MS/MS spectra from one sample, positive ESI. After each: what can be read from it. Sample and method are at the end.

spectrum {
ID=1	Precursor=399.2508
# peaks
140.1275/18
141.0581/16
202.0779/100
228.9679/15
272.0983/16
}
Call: Tentative formulas, best first: C18H40O7P+ (score 0.10, explains 38%). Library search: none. The spectrum may be mixed. RT 31 s. Energy setting: 23.

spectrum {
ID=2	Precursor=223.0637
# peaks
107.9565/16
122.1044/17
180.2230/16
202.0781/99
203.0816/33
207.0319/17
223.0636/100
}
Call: Reads as calcium adduct ion (CaC10H15O3+). RT 61 s. Energy setting: 23.

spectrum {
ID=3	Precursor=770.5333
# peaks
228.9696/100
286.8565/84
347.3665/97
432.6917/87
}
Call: Ion formula probably C42H77NO9P+. RT 89 s. Energy setting: 23.

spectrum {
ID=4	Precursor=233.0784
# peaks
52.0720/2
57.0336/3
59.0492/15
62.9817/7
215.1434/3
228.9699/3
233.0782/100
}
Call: Formula: undetermined. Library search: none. RT 111 s. Energy setting: 23.

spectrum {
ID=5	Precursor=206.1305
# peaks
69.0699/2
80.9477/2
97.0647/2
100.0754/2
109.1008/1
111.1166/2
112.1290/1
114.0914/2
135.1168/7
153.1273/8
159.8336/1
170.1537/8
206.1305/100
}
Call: Precursor loses HCl to 170.1537. Formula: undetermined. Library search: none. RT 117 s. Energy setting: 23.

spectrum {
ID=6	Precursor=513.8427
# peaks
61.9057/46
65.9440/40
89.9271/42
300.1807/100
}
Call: Reads as inorganic or metal-containing ion. RT 122 s. Energy setting: 23.

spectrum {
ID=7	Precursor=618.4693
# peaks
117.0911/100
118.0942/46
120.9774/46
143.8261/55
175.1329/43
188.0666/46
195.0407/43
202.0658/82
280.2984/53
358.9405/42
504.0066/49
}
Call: Ion formula probably C30H66NO11+. What was isolated is the M+2 isotope of that ion. RT 128 s. Energy setting: 23.

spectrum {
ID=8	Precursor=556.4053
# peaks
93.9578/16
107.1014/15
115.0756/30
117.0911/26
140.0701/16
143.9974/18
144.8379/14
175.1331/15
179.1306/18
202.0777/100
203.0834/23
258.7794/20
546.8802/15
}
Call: Formula: undetermined. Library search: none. The spectrum may be mixed. RT 140 s. Energy setting: 23.

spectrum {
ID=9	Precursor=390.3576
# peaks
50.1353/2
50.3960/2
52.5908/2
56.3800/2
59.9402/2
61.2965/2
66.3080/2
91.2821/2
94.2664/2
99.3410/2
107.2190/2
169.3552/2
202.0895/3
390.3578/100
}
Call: Ion formula probably C22H48NO4+. Another ion of the same compound would help confirm this. RT 244 s. Energy setting: 23.

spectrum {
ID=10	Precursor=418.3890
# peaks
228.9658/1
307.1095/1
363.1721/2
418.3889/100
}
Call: Ion formula probably C24H52NO4+. Another ion of the same compound would help confirm this. RT 289 s. Energy setting: 23.

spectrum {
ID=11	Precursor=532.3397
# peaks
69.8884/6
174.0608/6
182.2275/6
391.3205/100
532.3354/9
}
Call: Ion formula probably C27H51NO7P+. Class: Glycerophospholipids. RT 299 s. Energy setting: 23.
Peak formulas, by exact mass: 391.3205 C25H43O3+ | 532.3354 precursor

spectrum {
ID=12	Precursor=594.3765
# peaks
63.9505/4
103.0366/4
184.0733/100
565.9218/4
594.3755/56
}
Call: Tentatively the lipid PC 21:1;O (C29H56NO9P, [M+H]+). RT 315 s. Energy setting: 23.
Peak formulas, by exact mass: 184.0733 C5H15NO4P+ | 594.3755 precursor

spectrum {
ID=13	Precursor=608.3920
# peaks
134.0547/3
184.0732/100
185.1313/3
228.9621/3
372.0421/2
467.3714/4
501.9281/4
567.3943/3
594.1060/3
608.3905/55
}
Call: Ion formula probably C30H59NO9P+. Class: Glycerophospholipids. RT 318 s. Energy setting: 23.
Peak formulas, by exact mass: 184.0732 C5H15NO4P+ | 608.3905 precursor

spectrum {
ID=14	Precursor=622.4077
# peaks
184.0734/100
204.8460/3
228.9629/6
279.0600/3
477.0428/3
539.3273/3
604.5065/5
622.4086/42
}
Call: Likely the lipid PC 23:1;O (C31H60NO9P, [M+H]+). A better scan would help confirm this. RT 320 s. Energy setting: 23.
Peak formulas, by exact mass: 184.0734 C5H15NO4P+ | 622.4086 precursor

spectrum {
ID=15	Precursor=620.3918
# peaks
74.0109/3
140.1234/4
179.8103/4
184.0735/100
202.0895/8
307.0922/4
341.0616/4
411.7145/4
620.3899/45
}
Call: Ion formula probably C31H59NO9P+. Class: Glycerophospholipids. RT 321 s. Energy setting: 23.
Peak formulas, by exact mass: 184.0735 C5H15NO4P+ | 620.3899 precursor

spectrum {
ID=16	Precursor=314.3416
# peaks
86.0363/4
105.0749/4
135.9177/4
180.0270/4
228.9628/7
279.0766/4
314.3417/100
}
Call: Ion formula probably C20H44NO+. Possibly formed in the source. RT 344 s. Energy setting: 23.

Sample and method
Source: Homo sapiens
MS platform: Thermo Orbitrap Exploris 240
Strain: HFF-hTERT fibroblasts
Treatment: HCMV infection (TB40/E-GFP)
Time: 48 hours post infection
Material: cultured fibroblast cells
Study: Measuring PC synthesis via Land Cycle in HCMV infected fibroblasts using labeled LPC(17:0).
